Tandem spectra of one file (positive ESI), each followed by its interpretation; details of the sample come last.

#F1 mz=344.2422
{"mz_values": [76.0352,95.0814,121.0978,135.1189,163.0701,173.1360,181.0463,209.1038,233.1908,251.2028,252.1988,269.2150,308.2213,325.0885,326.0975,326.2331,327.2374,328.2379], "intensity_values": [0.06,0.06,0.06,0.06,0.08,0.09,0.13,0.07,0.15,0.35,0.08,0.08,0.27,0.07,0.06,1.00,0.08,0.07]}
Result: Likely formula C18H33NO5 ([M+H]+, ion C18H34NO5+). RT 196 s.
Fragment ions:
  326.2331 = C18H32NO4+
  308.2213 = C18H30NO3+
  251.2028 = C16H27O2+
  233.1908 = C16H25O+

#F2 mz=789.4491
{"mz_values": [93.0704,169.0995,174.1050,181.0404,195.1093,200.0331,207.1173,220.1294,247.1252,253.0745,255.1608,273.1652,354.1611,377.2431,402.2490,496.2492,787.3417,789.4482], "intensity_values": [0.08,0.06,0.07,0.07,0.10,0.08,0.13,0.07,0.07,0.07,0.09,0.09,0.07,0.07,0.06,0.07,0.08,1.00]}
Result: Tentative composition C34H70NaO18+. This ion alone may not settle the call. RT 193 s.

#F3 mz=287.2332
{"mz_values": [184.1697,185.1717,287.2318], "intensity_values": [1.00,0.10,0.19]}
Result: [M+H]+ of C15H30N2O3, probably carboxymethyl-dimethyl-[3-(octanoylamino)propyl]azanium, CCCCCCCC(=O)NCCC[N+](C)(C)CC(=O)[O-]. RT 193 s.
Chance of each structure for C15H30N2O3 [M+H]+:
  81% carboxymethyl-dimethyl-[3-(octanoylamino)propyl]azanium, CCCCCCCC(=O)NCCC[N+](C)(C)CC(=O)[O-]
  19% something else
Fragment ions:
  287.2318 = C15H31N2O3+ precursor
  184.1697 = C11H22NO+

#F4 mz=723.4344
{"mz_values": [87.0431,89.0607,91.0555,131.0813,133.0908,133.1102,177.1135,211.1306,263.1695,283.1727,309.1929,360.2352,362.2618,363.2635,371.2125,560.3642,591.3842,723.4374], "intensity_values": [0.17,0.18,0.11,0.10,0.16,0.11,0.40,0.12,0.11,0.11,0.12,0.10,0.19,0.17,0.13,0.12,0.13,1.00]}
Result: Tentative composition C32H67O17+. A better scan would help confirm this. RT 189 s.

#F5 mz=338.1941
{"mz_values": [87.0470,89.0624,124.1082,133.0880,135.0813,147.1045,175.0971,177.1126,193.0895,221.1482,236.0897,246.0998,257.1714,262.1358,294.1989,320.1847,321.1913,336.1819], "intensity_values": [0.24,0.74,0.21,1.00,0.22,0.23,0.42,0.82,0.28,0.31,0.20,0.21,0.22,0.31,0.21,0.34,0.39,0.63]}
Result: Precursor loses H2O to 320.1847. RT 186 s.

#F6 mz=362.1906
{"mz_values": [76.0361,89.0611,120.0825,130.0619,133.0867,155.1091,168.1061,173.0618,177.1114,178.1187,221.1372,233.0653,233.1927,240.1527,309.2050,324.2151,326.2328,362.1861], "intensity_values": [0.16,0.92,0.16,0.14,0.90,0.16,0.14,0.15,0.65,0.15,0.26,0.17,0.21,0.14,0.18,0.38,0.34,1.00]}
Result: By mass alone: 89.0611 C4H9O2+. Possible markers: 89.0611 (polyethylene glycol unit). RT 186 s.

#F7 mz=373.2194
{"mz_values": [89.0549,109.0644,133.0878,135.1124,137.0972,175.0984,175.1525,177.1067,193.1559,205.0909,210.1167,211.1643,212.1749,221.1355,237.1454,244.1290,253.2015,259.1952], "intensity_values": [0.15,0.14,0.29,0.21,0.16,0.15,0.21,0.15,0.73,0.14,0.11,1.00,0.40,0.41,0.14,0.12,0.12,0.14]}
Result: Tentative composition C19H33O7+. Some main peaks are unassigned, so the spectrum may be mixed. RT 187 s.

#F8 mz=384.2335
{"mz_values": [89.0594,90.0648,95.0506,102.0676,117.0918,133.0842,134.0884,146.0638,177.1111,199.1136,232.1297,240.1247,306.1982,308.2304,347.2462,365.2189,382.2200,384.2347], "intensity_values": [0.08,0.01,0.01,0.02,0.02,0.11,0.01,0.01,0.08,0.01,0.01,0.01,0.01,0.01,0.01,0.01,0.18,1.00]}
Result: By mass alone: 95.0506 C6H7O+, 89.0594 C4H9O2+. Possible markers: 89.0594 (polyethylene glycol unit). RT 190 s.

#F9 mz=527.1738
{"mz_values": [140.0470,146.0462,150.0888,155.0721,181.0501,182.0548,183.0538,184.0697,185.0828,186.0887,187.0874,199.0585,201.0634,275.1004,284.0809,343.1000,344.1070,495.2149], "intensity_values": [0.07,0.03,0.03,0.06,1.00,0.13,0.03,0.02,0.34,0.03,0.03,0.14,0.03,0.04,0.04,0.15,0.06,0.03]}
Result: Likely formula C24H30O13 ([M+H]+, ion C24H31O13+). A better scan would help confirm this. RT 194 s.
Chance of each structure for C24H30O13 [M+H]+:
  15% COc1cc(C(=O)OCC2OC(Oc3cc(OC)c(OC)c(OC)c3)C(O)C(O)C2O)cc(OC)c1O
  85% something else
Fragment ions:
  343.1000 = C15H19O9+
  181.0501 = C9H9O4+

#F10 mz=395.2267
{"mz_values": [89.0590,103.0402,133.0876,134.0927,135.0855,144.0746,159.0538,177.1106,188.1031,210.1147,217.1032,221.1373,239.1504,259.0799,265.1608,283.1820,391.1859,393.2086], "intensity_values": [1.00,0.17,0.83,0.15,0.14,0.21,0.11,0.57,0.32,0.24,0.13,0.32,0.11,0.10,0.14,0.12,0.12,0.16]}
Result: Tentative composition C18H35O9+. A better scan would help confirm this. RT 191 s.

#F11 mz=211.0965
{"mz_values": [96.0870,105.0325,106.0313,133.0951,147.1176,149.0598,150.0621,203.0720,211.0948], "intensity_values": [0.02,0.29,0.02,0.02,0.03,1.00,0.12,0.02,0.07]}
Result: [M+H]+ of C11H14O4, probably 2-(2-Hydroxyethoxy)ethyl benzoate, O=C(OCCOCCO)c1ccccc1. RT 196 s.
Chance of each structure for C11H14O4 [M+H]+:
  75% 2-(2-Hydroxyethoxy)ethyl benzoate, O=C(OCCOCCO)c1ccccc1
  25% something else
Fragment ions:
  211.0948 = C11H15O4+ precursor
  149.0598 = C9H9O2+
  105.0325 = C7H5O+ benzoyl

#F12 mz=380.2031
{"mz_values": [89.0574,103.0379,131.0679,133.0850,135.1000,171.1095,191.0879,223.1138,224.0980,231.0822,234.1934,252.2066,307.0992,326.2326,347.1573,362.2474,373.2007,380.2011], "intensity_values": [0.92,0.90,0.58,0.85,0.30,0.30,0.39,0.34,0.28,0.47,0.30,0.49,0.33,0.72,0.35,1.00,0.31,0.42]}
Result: Tentative composition C20H30NO6+. A better scan would help confirm this. Some main peaks are unassigned, so the spectrum may be mixed. RT 190 s.

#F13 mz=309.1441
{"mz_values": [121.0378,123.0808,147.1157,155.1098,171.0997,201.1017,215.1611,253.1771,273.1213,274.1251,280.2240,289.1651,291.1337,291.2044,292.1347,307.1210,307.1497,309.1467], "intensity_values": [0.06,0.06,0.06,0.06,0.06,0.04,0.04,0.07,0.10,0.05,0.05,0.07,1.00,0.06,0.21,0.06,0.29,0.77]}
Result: Precursor loses H2O to 291.1337. Tentative formulas, best first: C15H21N2O5+ (39% of fragment height). The first would be C15H20N2O5 as [M+H]+. Assuming C15H21N2O5+: peaks explained: 291.1337 C15H19N2O4+, 201.1017 C12H13N2O+, 147.1157 C11H15+, 123.0808 C8H11O+. RT 190 s.

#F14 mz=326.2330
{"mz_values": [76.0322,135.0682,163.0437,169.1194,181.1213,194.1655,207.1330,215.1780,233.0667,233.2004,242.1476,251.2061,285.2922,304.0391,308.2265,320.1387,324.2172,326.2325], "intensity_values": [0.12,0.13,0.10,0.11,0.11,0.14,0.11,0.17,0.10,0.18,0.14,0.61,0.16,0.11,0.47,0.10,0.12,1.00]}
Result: Tentative composition C18H32NO4+. RT 191 s.

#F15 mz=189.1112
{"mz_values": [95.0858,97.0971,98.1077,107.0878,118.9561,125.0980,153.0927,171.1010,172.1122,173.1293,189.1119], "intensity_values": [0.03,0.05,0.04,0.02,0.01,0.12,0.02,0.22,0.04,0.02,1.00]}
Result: Composition C9H17O4+; not identified further. A better scan would help confirm this. RT 187 s.

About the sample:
Sample origin: Homo sapiens
MS platform: maXis
Preparation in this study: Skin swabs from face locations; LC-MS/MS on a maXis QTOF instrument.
This injection: time: day 14, 24 hours after use; material: facial skin swab; treatment: Colgate facial cleanser
Project: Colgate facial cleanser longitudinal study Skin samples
Tags: Facial cleanser, skin, temporal
MassIVE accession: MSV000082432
